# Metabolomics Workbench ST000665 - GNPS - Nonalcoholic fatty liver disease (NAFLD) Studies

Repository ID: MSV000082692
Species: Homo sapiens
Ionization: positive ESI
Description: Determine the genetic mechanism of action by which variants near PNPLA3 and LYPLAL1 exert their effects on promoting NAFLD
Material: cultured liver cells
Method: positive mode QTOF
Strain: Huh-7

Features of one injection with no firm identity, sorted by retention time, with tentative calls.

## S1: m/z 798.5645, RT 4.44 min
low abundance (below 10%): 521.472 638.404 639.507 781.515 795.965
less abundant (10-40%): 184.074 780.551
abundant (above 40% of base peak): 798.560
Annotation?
Ion C44H81NO9P+, likely [M+H]+ of C44H80NO9P; structure open. Class: Glycerophospholipids. Confidence 0.86.

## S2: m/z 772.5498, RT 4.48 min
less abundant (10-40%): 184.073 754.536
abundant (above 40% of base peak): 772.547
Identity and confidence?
A weak lead: PC 34:3;O, C42H78NO9P, [M+H]+. Another ion of the same compound would help confirm this. Confidence 0.65.

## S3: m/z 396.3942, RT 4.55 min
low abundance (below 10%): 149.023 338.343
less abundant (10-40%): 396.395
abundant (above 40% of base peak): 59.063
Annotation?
Ion formula probably C24H50N3O+. Another ion of the same compound would help confirm this. Some main peaks are unassigned, so the spectrum may be mixed.

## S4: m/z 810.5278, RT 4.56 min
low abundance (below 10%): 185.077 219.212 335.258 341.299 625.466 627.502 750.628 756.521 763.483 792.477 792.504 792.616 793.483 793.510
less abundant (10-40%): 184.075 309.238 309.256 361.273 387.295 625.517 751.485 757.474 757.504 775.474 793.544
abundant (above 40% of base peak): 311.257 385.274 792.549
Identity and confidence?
Peaks explained: 361.273 C23H37O3+, 311.257 C19H35O3+, 184.075 C5H15NO4P+. Composition C44H77NO10P+; not identified further. Class: Glycerophospholipids. Confidence 0.90.

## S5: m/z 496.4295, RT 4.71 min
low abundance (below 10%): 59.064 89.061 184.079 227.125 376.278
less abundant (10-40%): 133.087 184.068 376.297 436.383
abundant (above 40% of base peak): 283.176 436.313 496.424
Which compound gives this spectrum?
Low-mass fragments fit 133.087 C6H13O3+, 89.061 C4H9O2+. Often a marker: 133.087 (polyethylene glycol unit); isomers are possible.

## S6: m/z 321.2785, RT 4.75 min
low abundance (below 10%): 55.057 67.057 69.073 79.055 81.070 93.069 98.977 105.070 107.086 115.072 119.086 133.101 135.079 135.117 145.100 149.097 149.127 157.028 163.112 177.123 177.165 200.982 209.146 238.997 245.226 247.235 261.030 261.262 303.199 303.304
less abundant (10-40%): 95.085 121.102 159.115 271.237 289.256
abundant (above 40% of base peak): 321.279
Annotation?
Composition C21H37O2+; not identified further.

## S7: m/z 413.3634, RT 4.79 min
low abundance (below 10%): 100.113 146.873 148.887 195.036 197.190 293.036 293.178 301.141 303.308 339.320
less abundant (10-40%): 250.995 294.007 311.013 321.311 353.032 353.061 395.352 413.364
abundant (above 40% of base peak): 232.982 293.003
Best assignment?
Neutral losses: H2O to 395.352. Ion formula probably C25H49O4+. Another ion of the same compound would help confirm this.

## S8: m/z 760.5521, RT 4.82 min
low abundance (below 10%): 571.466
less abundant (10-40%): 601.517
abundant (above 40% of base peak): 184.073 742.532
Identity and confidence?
Ion formula probably C41H79NO9P+. This scan alone may not settle the call.

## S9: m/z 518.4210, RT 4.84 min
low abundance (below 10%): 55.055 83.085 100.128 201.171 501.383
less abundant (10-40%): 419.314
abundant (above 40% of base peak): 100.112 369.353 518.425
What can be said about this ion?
Tentative formulas, best first: C32H56NO4+ 0.80. Under C32H56NO4+: main product ions: 419.314 C26H43O4+, 369.353 C27H45+, 100.112 C6H14N+, 83.085 C6H11+.

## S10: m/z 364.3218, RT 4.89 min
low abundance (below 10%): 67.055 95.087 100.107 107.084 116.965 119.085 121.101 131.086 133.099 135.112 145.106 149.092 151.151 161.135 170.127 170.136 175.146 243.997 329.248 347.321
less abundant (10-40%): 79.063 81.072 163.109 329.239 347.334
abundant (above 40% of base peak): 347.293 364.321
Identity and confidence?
Ion formula probably C23H42NO2+.

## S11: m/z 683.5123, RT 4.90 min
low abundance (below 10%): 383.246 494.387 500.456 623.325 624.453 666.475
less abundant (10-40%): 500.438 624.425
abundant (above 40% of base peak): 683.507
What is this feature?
Ion formula probably C36H73N2NaO6P+. This scan alone may not settle the call.

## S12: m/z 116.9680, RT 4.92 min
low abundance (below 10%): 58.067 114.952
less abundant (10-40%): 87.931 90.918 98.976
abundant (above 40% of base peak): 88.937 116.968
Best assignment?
Likely inorganic or metal-containing ion. Confidence 0.80.

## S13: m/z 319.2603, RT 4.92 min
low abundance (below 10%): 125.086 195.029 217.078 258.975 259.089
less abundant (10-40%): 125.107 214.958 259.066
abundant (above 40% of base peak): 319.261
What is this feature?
Composition C19H36NaO2+; not identified further. Another ion of the same compound would help confirm this.

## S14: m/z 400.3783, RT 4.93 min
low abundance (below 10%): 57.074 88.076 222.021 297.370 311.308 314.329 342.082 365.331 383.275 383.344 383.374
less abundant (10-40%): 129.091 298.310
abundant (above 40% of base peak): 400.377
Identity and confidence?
Ion formula probably C24H50NO3+. Confidence 0.71.

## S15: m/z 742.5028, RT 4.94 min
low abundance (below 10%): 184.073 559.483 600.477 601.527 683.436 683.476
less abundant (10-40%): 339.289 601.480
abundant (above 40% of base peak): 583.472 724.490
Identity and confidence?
Ion formula probably C40H73NO9P+.
